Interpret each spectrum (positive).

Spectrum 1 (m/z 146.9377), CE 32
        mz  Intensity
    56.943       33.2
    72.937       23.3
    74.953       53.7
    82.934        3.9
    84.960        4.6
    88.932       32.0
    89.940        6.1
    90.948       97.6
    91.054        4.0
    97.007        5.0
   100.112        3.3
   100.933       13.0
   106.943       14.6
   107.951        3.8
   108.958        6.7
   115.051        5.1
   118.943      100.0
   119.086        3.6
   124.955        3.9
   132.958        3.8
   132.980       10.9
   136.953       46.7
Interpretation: Likely inorganic or metal-containing ion. Estimated probability 0.80. RT = 8 s

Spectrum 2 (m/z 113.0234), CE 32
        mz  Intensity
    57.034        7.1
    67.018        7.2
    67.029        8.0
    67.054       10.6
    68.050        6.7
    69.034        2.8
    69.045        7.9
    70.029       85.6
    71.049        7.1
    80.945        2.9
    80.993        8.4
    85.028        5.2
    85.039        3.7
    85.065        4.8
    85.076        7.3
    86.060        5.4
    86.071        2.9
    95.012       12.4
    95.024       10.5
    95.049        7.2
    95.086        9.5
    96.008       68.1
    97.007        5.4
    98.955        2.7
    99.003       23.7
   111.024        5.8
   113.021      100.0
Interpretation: Best ion formula, uncertain: C5H5O3+. The spectrum may be mixed. RT = 11 s

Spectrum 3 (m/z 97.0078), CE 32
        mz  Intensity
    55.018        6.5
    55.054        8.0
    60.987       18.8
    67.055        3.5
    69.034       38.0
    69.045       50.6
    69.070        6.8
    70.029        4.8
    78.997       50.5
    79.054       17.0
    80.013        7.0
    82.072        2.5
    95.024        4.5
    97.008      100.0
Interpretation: Losses from the precursor: H2O to 78.997, 2 H2O to 60.987. The spectrum may be mixed. RT = 8 s

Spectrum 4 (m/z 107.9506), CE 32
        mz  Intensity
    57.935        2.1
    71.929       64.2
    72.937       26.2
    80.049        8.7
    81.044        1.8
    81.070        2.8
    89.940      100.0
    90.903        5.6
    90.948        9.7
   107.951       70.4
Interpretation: Likely inorganic or metal-containing ion. Estimated probability 0.80. RT = 8 s

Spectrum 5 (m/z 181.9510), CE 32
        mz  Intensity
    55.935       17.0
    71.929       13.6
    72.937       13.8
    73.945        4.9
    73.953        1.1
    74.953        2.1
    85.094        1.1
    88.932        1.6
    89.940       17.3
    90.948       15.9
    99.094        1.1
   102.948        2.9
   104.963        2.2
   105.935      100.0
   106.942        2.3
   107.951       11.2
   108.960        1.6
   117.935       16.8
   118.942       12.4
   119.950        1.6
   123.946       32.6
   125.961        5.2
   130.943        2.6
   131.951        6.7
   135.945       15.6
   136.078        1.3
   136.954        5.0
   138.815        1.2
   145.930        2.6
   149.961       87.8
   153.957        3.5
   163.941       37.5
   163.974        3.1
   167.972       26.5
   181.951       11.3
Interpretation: Likely inorganic or metal-containing ion. Estimated probability 0.80. The spectrum may be mixed. RT = 9 s

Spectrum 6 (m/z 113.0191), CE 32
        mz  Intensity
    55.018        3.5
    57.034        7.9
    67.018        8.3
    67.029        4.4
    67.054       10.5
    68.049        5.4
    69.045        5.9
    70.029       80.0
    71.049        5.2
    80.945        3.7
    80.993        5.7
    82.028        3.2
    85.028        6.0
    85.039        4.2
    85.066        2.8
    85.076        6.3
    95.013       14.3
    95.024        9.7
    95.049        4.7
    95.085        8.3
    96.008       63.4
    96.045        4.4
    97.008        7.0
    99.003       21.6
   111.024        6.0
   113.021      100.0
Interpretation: Not annotated. The spectrum may be mixed. RT = 9 s

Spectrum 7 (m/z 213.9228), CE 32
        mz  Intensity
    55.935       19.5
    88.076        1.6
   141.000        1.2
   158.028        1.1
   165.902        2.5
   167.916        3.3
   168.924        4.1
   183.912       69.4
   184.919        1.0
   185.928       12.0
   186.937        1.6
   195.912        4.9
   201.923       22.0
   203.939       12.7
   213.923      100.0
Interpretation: Likely inorganic or metal-containing ion. Estimated probability 0.80. RT = 10 s

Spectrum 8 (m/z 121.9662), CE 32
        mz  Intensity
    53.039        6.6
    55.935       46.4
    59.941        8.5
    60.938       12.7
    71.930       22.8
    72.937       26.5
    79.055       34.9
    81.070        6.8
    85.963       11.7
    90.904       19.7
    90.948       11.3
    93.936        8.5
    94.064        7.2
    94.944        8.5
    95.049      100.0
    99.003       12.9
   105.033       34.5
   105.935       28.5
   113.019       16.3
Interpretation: Not annotated. The spectrum may be mixed. RT = 11 s

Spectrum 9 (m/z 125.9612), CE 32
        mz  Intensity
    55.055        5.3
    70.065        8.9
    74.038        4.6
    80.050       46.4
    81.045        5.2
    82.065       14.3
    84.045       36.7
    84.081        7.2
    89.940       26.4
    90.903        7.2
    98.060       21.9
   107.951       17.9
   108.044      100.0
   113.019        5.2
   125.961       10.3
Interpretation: Losses from the precursor: H2O to 107.951, 2 H2O to 89.940. RT = 7 s

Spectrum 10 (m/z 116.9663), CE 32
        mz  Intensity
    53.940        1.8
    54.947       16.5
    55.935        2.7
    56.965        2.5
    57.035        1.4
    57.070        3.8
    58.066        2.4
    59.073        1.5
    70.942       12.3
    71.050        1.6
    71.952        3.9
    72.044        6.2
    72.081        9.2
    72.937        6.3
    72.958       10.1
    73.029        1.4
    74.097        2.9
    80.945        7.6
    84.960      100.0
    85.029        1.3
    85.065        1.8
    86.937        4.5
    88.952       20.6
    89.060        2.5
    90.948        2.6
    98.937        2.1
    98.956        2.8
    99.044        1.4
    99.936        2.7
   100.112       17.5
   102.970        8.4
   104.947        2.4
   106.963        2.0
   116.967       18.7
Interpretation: Likely inorganic or metal-containing ion. Estimated probability 0.80. The spectrum may be mixed. RT = 10 s

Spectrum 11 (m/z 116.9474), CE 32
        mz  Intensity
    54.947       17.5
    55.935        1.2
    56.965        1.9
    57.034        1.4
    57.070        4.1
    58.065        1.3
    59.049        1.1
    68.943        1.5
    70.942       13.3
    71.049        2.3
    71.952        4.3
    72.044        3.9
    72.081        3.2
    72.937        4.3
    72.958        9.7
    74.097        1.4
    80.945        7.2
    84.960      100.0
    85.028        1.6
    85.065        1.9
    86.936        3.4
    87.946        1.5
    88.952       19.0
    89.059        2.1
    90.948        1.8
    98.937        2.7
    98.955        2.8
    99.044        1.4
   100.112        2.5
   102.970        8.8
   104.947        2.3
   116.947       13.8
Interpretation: Likely inorganic or metal-containing ion. Estimated probability 0.80. The spectrum may be mixed. RT = 10 s

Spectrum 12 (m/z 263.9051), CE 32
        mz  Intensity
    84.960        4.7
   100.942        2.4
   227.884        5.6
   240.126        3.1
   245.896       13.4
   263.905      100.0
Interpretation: Likely inorganic or metal-containing ion. Estimated probability 0.80. RT = 12 s

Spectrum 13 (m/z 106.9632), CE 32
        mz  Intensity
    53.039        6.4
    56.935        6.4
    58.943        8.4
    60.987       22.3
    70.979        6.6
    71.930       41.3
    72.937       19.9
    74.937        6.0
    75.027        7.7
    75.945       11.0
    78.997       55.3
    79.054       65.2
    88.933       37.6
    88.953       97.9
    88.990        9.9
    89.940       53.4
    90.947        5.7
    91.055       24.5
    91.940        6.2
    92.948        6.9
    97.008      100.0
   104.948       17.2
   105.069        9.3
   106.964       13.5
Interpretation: Likely inorganic or metal-containing ion. Estimated probability 0.80. The spectrum may be mixed. RT = 10 s

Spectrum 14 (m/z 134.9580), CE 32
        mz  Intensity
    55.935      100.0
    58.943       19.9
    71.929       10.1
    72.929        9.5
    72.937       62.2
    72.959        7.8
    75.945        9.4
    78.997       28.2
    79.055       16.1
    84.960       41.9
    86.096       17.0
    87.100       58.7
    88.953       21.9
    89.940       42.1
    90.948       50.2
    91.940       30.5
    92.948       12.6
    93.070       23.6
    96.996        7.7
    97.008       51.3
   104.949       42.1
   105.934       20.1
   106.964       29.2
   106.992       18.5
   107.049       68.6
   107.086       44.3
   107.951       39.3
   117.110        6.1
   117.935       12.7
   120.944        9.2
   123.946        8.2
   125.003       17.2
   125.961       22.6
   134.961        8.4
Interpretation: Likely inorganic or metal-containing ion. Estimated probability 0.80. The spectrum may be mixed. RT = 9 s

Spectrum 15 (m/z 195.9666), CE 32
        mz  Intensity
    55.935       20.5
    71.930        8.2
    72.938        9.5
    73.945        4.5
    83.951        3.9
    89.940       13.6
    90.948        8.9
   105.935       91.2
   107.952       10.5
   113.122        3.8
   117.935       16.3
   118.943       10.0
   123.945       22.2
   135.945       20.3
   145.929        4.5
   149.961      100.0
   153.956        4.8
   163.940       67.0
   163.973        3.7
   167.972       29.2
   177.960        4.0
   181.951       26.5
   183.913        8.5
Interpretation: Likely inorganic or metal-containing ion. Estimated probability 0.80. The spectrum may be mixed. RT = 11 s

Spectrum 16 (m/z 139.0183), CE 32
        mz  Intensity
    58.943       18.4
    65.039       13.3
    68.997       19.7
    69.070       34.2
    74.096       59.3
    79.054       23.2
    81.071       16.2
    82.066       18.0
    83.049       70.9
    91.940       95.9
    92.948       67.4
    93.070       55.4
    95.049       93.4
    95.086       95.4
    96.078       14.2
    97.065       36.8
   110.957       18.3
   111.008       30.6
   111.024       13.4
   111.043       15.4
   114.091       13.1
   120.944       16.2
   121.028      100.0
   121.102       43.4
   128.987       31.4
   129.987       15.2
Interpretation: Small ions: 65.039 C5H5+. The spectrum may be mixed. RT = 9 s

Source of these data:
Organism: Homo sapiens
Acquired on: Thermo Q Exactive HF-X Orbitrap
Clinical group: low semen quality
Birth outcome: Not-live birth
Material: seminal plasma
This injection: seminal quality: LSQ; chromatography: Reversed phase; Acquity UPLC HSS T3 C18 (100 x 2.1mm, 1.8um)
Data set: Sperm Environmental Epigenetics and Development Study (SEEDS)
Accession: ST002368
